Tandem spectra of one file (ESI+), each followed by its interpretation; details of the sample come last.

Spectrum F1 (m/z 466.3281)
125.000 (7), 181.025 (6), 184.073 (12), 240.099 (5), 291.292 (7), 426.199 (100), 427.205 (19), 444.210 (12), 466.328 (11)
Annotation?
Tentative composition C23H49NO6P+. A better scan would help confirm this. Some main peaks are unassigned, so the spectrum may be mixed. Elutes at 6.9 min.

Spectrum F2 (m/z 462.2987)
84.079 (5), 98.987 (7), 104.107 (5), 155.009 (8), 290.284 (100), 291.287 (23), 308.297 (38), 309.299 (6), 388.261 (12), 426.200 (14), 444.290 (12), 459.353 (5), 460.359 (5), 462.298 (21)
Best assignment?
Tentatively the lipid LPE O-18:3 (C23H44NO6P, [M+H]+). This spectrum alone may not be enough to confirm it. Confidence 0.50. Elutes at 6.9 min.
Fragment ions: m/z 104.107 C5H14NO+ | m/z 290.284 C20H36N+ | m/z 388.261 C20H39NO4P+ loss of C3H6O2 | m/z 462.298 C23H45NO6P+ precursor

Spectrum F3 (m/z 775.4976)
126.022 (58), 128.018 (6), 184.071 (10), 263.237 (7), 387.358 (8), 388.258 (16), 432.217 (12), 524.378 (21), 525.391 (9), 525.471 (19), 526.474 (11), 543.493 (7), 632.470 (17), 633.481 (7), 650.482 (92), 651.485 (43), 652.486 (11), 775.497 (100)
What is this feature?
Tentatively the lipid FA 18:2 amide of taurine (C20H37NO4S, [2M+H]+). This ion alone may not settle the call. Confidence 0.62. Elutes at 6.9 min.
Fragment ions: m/z 126.022 C2H8NO3S+ | m/z 128.018 CH6NO6+ | m/z 263.237 C18H31O+ | m/z 387.358 C22H47N2O3+ | m/z 432.217 C21H36O7S+• | m/z 525.471 C33H65O2S+ | m/z 526.474 C36H62O2+• | m/z 775.497 C40H75N2O8S2+ precursor

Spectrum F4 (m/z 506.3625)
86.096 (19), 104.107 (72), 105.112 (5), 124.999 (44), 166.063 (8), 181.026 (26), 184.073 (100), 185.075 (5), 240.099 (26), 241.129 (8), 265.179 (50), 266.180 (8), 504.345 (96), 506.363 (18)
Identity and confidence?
Tentatively the lipid LPC O-18:2 (C26H52NO6P, [M+H]+). Confidence 0.50. Elutes at 7.0 min.
Fragment ions: m/z 86.096 C5H12N+ | m/z 104.107 C5H14NO+ | m/z 124.999 C2H6O4P+ | m/z 166.063 C5H13NO3P+ | m/z 181.026 C5H10O5P+ | m/z 184.073 C5H15NO4P+ | m/z 240.099 C8H19NO5P+ | m/z 265.179 C16H25O3+ | m/z 506.363 C26H53NO6P+ precursor

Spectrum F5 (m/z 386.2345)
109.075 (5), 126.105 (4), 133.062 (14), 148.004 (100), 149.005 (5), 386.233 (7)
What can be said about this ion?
[M+Na]+ of C18H37NO4S; probably Tau-C16:0, CCCCCCCCCCCCCCCC(=O)NCCS(=O)(=O)O or a near isomer. Class: Fatty Acyls. Confidence 0.81. Elutes at 7.0 min.
Possible structures for C18H37NO4S [M+Na]+ (probability): 0.50 Tau-C16:0, CCCCCCCCCCCCCCCC(=O)NCCS(=O)(=O)O | 0.50 other

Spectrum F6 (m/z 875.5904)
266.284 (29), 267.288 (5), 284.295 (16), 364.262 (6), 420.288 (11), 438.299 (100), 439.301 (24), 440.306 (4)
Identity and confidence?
Tentative composition C42H89N2O12P2+. Confidence 0.58. Elutes at 7.1 min.
Fragment ions: m/z 266.284 C18H36N+ | m/z 284.295 C18H38NO+

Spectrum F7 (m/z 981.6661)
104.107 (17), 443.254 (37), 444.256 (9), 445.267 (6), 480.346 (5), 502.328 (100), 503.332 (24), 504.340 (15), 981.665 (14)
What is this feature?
Probably LPC O-16:1, C24H50NO6P, as [2M+Na]+. This ion alone may not settle the call. Confidence 0.74. Elutes at 7.2 min.
Fragment ions: m/z 104.107 C5H14NO+ | m/z 981.665 C48H100N2NaO12P2+ precursor

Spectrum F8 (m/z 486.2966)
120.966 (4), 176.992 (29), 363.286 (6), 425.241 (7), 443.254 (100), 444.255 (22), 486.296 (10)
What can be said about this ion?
Probably LPE O-18:2, C23H46NO6P, as [M+Na]+. Confidence 0.90. Elutes at 7.3 min.
Fragment ions: m/z 176.992 C3H7NaO5P+ | m/z 363.286 C21H40NaO3+ | m/z 425.241 C21H39NaO5P+ loss of C2H7NO | m/z 443.254 C21H41NaO6P+ loss of C2H5N | m/z 486.296 C23H46NNaO6P+ precursor

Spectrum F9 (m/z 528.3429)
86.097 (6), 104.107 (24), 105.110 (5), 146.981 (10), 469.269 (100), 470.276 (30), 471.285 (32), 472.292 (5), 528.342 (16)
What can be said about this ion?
Probably LPC O-18:2, C26H52NO6P, as [M+Na]+. Confidence 0.79. Elutes at 7.4 min.
Fragment ions: m/z 86.097 C5H12N+ | m/z 104.107 C5H14NO+ | m/z 146.981 C2H5NaO4P+ | m/z 469.269 C23H43NaO6P+ loss of C3H9N | m/z 471.285 C23H45NaO6P+ loss of C3H7N | m/z 528.342 C26H52NNaO6P+ precursor

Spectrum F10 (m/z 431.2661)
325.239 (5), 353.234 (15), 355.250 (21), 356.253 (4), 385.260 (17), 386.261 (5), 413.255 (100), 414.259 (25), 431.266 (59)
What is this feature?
Tentative composition C23H35N4O4+. Confidence 0.62. Elutes at 7.4 min.
Fragment ions: m/z 353.234 C21H29N4O+ loss of C2H6O3 | m/z 355.250 C21H31N4O+ loss of C2H4O3 | m/z 385.260 C22H33N4O2+ loss of CH2O2 | m/z 413.255 C23H33N4O3+ loss of H2O | m/z 431.266 C23H35N4O4+ precursor

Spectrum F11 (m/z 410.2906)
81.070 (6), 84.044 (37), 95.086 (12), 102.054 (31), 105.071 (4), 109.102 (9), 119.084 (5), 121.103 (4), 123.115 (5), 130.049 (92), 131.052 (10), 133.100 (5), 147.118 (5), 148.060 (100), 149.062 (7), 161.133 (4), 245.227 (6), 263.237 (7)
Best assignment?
C23H40NO5+; most likely C23H39NO5 as [M+H]+. No structure assigned. Class: Carboxylic acids and derivatives. Confidence 0.98. Elutes at 7.5 min.
Fragment ions: m/z 81.070 C6H9+ | m/z 84.044 C4H6NO+ | m/z 95.086 C7H11+ | m/z 102.054 C4H8NO2+ | m/z 109.102 C8H13+ | m/z 130.049 C5H8NO3+ | m/z 147.118 C11H15+ | m/z 148.060 C5H10NO4+ | m/z 161.133 C12H17+ | m/z 245.227 C18H29+ | m/z 263.237 C18H31O+

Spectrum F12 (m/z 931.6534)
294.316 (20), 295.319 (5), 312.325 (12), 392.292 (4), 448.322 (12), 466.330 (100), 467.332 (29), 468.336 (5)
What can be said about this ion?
Tentative composition C46H97N2O12P2+. Confidence 0.80. Elutes at 7.8 min.
Fragment ions: m/z 294.316 C20H40N+ | m/z 312.325 C20H42NO+ | m/z 448.322 C30H42NO2+

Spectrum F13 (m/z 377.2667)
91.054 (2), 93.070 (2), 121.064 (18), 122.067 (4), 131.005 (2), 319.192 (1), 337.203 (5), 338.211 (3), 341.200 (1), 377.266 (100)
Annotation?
Probably MG 18:2, C21H38O4, as [M+Na]+. This ion alone may not settle the call. Confidence 0.78. Elutes at 8.1 min.
Fragment ions: m/z 91.054 C7H7+ | m/z 93.070 C7H9+ | m/z 121.064 C8H9O+ | m/z 377.266 C21H38NaO4+ precursor

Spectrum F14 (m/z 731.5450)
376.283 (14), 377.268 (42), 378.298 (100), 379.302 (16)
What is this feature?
Composition C42H76NaO8+; not identified further. A better scan would help confirm this. Confidence 0.92. Elutes at 8.1 min.
Fragment ions: m/z 377.268 C23H37O4+

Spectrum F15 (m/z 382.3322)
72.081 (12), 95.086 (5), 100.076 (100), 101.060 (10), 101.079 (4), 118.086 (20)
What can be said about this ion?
Tentatively the lipid FA 18:1 amide of valine (C23H43NO3, [M+H]+). Confidence 0.69. Elutes at 8.3 min.
Fragment ions: m/z 72.081 C4H10N+ | m/z 95.086 C7H11+ | m/z 100.076 C5H10NO+ | m/z 101.060 C5H9O2+ | m/z 118.086 C5H12NO2+

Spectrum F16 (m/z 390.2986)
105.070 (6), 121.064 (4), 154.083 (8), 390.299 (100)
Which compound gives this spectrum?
Probably FA 16:1 amide of leucine, C22H41NO3, as [M+Na]+. This ion alone may not settle the call. Confidence 0.88. Elutes at 8.4 min.
Fragment ions: m/z 105.070 C8H9+ | m/z 154.083 C6H13NNaO2+ | m/z 390.299 C22H41NNaO3+ precursor

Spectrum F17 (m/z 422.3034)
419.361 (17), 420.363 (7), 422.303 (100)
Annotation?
Composition C26H41NNaO2+; not identified further. This ion alone may not settle the call. Elutes at 8.4 min.

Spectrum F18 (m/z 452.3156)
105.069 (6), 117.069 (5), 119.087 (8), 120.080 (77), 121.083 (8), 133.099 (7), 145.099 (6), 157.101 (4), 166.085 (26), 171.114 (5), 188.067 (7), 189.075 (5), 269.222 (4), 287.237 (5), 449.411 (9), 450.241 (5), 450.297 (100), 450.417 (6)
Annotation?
Small ions: 120.080 C8H10N+, 105.069 C8H9+. Often a marker: 120.080 (phenylalanine immonium); isomers are possible. No confident formula. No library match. Elutes at 8.5 min.

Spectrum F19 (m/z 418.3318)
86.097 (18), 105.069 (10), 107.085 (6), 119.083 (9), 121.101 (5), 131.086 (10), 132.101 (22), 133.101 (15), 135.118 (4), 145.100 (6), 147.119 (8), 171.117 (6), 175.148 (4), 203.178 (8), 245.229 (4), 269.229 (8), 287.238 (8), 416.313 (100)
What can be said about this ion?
Probably FA 20:4 amide of leucine, C26H43NO3, as [M+H]+. Elutes at 8.5 min.

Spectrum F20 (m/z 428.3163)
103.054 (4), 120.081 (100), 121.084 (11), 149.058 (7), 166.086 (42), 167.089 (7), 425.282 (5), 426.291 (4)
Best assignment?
Tentatively the lipid FA 18:2 amide of phenylalanine (C27H41NO3, [M+H]+). Confidence 0.66. Elutes at 8.6 min.
Fragment ions: m/z 103.054 C8H7+ | m/z 120.081 C8H10N+ | m/z 166.086 C9H12NO2+

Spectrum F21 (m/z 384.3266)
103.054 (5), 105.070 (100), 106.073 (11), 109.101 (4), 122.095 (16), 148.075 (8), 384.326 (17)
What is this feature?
C26H42NO+; most likely C26H41NO as [M+H]+. No structure assigned. Class: Fatty Acyls. Confidence 0.73. Elutes at 9.1 min.
Fragment ions: m/z 103.054 C8H7+ | m/z 105.070 C8H9+ | m/z 109.101 C8H13+ | m/z 122.095 C8H12N+ | m/z 148.075 C9H10NO+ | m/z 384.326 C26H42NO+ precursor

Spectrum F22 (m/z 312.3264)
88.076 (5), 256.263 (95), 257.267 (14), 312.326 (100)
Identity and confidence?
C20H42NO+; most likely C20H41NO as [M+H]+. No structure assigned. Confidence 0.99. Elutes at 9.2 min.
Possible structures for C20H41NO [M+H]+ (probability): 0.09 Palmitamide, N-isobutyl-, CCCCCCCCCCCCCCCC(=O)NCC(C)C | 0.08 N-butylhexadecanamide, CCCCCCCCCCCCCCCC(=O)NCCCC | 0.83 other
Fragment ions: m/z 88.076 C4H10NO+ | m/z 256.263 C16H34NO+ loss of C4H8 | m/z 312.326 C20H42NO+ precursor

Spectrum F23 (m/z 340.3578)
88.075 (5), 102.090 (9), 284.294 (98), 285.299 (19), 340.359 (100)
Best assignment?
[M+H]+ of C22H45NO; a weak lead is N-butyloctadecanamide, CCCCCCCCCCCCCCCCCC(=O)NCCCC or something close to it. Confidence 0.51. Elutes at 9.8 min.
Possible structures for C22H45NO [M+H]+ (probability): 0.13 N-butyloctadecanamide, CCCCCCCCCCCCCCCCCC(=O)NCCCC | 0.87 other
Fragment ions: m/z 284.294 C18H38NO+ loss of C4H8 | m/z 340.359 C22H46NO+ precursor

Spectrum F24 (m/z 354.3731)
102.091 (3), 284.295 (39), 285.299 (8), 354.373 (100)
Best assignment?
C23H48NO+; most likely C23H47NO as [M+H]+. No structure assigned. Class: Fatty Acyls. Confidence 1.00. Elutes at 10.0 min.
Possible structures for C23H47NO [M+H]+ (probability): 0.30 amylamine-C18:0, CCCCCCCCCCCCCCCCCC(=O)NCCCCC | 0.14 N-(3-methylbutyl)octadecanamide, CCCCCCCCCCCCCCCCCC(=O)NCCC(C)C | 0.05 CCCCCNC(=O)CCCCCCCCCCCCCCC(C)C (in silico) | 0.04 CCCCCCCCCCCCCCCCCC(=O)NCC(C)CC (in silico) | 0.47 other
Fragment ions: m/z 102.091 C5H12NO+ | m/z 284.295 C18H38NO+ loss of C5H10 | m/z 354.373 C23H48NO+ precursor

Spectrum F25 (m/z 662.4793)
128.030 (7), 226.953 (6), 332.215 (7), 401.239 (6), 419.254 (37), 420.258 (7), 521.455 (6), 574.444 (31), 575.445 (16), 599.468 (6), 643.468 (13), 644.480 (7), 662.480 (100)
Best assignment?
Candidate ion formulas, none certain: C35H69NO8P+ 0.08. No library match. Elutes at 10.2 min.

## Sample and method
Source given for the study: food metagenome
MS platform: maXis
Method: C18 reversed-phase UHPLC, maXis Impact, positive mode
Material: turkey
Extract: ethanol
Project: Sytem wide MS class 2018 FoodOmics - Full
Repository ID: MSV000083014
